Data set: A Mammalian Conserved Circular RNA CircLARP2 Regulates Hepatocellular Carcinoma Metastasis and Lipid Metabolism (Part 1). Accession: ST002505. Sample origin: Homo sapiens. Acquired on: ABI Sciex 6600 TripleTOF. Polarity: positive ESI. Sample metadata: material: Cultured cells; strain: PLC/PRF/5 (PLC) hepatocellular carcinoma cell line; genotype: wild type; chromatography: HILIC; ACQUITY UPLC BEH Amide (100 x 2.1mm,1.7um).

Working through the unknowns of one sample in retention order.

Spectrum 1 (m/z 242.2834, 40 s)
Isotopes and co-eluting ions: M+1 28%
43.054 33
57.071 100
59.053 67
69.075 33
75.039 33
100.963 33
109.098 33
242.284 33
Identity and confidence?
Composition C16H36N+; not identified further. Some main peaks are unassigned, so the spectrum may be mixed.

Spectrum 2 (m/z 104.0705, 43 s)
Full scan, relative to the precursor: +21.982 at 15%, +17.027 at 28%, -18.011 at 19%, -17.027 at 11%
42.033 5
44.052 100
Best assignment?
Composition C4H10NO2+; not identified further. This scan alone may not settle the call. Some main peaks are unassigned, so the spectrum may be mixed.

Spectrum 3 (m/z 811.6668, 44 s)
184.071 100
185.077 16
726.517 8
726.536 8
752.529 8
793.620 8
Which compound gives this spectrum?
Composition C47H92N2O6P+; not identified further. The spectrum may be mixed.

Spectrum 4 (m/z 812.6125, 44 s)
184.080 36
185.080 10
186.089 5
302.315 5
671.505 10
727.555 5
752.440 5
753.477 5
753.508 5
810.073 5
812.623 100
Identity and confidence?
Best ion formula, uncertain: C46H87NO8P+. The spectrum may be mixed.

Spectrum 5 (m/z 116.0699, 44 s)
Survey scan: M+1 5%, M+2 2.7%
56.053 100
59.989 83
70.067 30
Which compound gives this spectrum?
Composition C5H10NO2+; not identified further. This scan alone may not settle the call. Some main peaks are unassigned, so the spectrum may be mixed.

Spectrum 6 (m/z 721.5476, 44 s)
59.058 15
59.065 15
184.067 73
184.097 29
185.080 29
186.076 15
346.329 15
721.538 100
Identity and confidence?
Best ion formula, uncertain: C38H78N2O8P+. This ion alone may not settle the call.

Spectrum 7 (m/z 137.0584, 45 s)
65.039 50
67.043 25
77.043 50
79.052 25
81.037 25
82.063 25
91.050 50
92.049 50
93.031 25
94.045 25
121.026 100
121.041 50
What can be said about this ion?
Best ion formula, uncertain: C8H9O2+. This scan alone may not settle the call. Some main peaks are unassigned, so the spectrum may be mixed.

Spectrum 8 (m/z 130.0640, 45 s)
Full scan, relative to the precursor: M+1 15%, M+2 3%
41.043 3
45.040 3
50.016 3
51.023 7 C4H3+ (loss of C5H5N)
72.046 3
77.039 100 C6H5+ (loss of C3H3N)
102.047 7
103.058 60
104.053 3
128.052 13
130.065 58 precursor
What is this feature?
Composition C9H8N+; not identified further. This scan alone may not settle the call. (p = 0.90)

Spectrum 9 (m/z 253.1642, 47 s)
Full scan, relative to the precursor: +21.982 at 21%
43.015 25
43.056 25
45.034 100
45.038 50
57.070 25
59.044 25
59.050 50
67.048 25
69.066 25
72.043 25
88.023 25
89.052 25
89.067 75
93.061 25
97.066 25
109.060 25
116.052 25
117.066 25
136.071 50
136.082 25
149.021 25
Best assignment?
By mass alone: 97.066 C6H9O+, 59.050 C3H7O+, 57.070 C4H9+, 45.034 C2H5O+.

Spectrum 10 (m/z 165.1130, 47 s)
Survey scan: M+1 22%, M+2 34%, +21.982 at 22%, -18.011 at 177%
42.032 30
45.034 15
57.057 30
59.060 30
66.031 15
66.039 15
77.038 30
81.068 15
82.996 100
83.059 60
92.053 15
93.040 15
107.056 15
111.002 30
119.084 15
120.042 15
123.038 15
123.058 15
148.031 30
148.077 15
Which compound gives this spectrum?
Best ion formula, uncertain: C8H13N4+. The call may need more than this one scan. Some main peaks are unassigned, so the spectrum may be mixed.

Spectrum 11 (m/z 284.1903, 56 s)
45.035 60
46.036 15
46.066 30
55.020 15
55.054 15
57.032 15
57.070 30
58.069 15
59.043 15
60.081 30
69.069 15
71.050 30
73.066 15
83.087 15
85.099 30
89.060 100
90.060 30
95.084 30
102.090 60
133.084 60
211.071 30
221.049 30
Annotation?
By mass alone: 73.066 C4H9O+, 71.050 C4H7O+, 69.069 C5H9+, 60.081 C3H10N+, 57.070 C4H9+, 57.032 C3H5O+, 55.054 C4H7+, 46.066 C2H8N+.

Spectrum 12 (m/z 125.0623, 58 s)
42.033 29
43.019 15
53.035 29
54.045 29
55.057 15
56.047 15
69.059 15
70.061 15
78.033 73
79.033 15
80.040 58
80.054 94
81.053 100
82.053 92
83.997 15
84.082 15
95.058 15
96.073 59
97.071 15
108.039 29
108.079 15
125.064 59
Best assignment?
Mass differences fit CH3NO to 80.040.

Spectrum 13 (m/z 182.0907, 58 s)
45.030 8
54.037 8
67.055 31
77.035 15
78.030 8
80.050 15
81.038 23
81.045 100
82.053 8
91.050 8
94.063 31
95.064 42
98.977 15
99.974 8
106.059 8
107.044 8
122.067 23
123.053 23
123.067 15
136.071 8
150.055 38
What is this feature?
Unknown.

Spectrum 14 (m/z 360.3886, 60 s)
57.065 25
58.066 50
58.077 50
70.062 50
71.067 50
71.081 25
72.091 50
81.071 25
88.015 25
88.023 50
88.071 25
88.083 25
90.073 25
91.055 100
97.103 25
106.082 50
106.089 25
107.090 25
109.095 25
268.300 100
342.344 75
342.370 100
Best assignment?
By mass alone: 91.055 C7H7+, 81.071 C6H9+, 58.066 C3H8N+. Possible markers: 91.055 (benzyl or tropylium).

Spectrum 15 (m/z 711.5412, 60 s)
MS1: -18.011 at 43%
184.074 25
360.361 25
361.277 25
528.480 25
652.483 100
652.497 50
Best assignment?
Candidate ion formulas, none certain: C40H76N2O6P+ (100% of fragment height).

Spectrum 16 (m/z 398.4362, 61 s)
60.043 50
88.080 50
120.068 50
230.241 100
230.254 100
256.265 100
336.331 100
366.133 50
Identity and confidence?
Best ion formula, uncertain: C26H56NO+.

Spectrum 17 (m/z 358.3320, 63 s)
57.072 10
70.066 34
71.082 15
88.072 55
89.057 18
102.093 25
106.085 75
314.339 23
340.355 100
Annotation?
Best ion formula, uncertain: C21H44NO3+.

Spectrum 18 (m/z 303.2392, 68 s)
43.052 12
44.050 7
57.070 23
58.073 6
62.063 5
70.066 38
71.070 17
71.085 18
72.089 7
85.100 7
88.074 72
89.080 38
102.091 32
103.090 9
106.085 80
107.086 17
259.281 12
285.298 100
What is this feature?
By mass alone: 106.085 C4H12NO2+, 85.100 C6H13+, 71.085 C5H11+, 70.066 C4H8N+, 57.070 C4H9+, 44.050 C2H6N+. Possible markers: 70.066 (proline immonium). The spectrum may be mixed.

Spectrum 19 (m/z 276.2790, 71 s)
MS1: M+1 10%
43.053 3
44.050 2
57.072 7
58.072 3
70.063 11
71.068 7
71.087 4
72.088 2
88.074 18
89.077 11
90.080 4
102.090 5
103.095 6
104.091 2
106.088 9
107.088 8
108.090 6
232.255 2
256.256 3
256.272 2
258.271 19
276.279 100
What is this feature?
By mass alone: 44.050 C2H6N+.

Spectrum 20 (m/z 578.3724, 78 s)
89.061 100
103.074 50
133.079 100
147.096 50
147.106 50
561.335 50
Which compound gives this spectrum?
Likely formula C25H52O13 ([M+NH4]+, ion C25H56NO13+).

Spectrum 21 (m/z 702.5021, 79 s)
89.063 5
184.073 100 C5H15NO4P+
185.077 30
339.281 13
364.262 7
503.295 7
503.326 7
561.500 7 C33H70O4P+ (loss of C5H3NO4)
684.572 5
702.498 12 precursor
What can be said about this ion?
Likely the lipid PC 30:2 (C38H72NO8P, [M+H]+). (p = 0.74) The spectrum may be mixed.

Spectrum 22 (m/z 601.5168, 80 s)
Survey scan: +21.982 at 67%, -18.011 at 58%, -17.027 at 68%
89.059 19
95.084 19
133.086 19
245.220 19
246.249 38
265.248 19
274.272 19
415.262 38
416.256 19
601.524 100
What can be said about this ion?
Best ion formula, uncertain: C39H69O4+.
